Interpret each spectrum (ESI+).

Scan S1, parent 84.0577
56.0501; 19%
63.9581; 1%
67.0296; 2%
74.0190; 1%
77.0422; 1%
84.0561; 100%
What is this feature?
C3H6N3+; most likely C3H5N3 as [M+H]+. No structure assigned. Retention time: 7.6 min.

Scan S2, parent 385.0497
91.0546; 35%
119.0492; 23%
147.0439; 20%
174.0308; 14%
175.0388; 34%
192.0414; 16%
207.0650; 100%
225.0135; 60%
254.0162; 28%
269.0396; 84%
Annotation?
Likely metal adduct ion. Retention time: 7.6 min.

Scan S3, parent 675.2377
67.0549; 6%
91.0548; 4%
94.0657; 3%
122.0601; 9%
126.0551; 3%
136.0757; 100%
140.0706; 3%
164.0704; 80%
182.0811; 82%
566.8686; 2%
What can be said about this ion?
C32H39N2O14+; most likely C16H19NO7 as [2M+H]+. No structure assigned. This ion alone may not settle the call. Retention time: 7.6 min.
Fragment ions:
182.0811: C9H12NO3+
164.0704: C9H10NO2+
136.0757: C8H10NO+
122.0601: C7H8NO+
91.0548: C7H7+
67.0549: C5H7+

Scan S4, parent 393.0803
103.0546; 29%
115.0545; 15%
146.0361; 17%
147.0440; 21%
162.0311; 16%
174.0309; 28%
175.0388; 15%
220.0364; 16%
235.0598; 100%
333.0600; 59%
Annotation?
Ion formula probably C18H17O10+. Retention time: 7.6 min.
Fragment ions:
333.0600: C16H13O8+ (C2H4O2 lost)
235.0598: C12H11O5+ (C6H6O5 lost)
220.0364: C11H8O5+•
175.0388: C10H7O3+
174.0309: C10H6O3+•
162.0311: C9H6O3+•
147.0440: C9H7O2+
146.0361: C9H6O2+•
115.0545: C9H7+
103.0546: C8H7+

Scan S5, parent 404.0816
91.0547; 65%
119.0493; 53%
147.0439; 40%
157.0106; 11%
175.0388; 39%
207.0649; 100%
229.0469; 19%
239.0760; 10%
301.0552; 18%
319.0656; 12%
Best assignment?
By mass alone: 91.0547 C7H7+. Possible markers: 91.0547 (benzyl or tropylium). Formula: undetermined. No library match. Retention time: 7.6 min.

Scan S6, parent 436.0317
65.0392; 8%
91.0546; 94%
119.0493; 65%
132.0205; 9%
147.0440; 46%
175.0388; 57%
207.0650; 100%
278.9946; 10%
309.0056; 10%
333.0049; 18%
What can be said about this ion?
By mass alone: 91.0546 C7H7+, 65.0392 C5H5+. Possible markers: 91.0546 (benzyl or tropylium). Formula: undetermined. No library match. Retention time: 7.6 min.

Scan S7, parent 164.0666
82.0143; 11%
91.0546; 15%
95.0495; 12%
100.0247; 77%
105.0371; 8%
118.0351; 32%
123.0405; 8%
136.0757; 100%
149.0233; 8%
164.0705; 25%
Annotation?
By mass alone: 95.0495 C6H7O+, 91.0546 C7H7+. Possible markers: 91.0546 (benzyl or tropylium). Formula: undetermined. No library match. Retention time: 7.6 min.

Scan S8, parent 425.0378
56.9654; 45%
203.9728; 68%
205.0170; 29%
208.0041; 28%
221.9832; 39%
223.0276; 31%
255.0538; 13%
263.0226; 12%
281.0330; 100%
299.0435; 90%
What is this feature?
Formula candidates: C14H17O13S+ (86% of fragment height). Top candidate: [M+H]+ of C14H16O13S. Assuming C14H17O13S+: peaks explained: 281.0330 C9H13O8S+, 263.0226 C9H11O7S+, 223.0276 C7H11O6S+, 205.0170 C7H9O5S+. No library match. Retention time: 7.6 min.

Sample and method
Source: Arabidopsis thaliana
Instrument: Q Exactive
Preparation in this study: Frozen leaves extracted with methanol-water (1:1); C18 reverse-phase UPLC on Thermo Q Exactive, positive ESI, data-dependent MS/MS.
Setting: far-red enriched light
Material: leaves
Method: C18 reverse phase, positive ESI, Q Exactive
Extract: methanol-water (1:1)
Treatment: wounding
Time: 0 h after wounding
Genotype: sulfotransferase 2a mutant
Title: Athaliana WT mutant 0-6h positive mode
Repository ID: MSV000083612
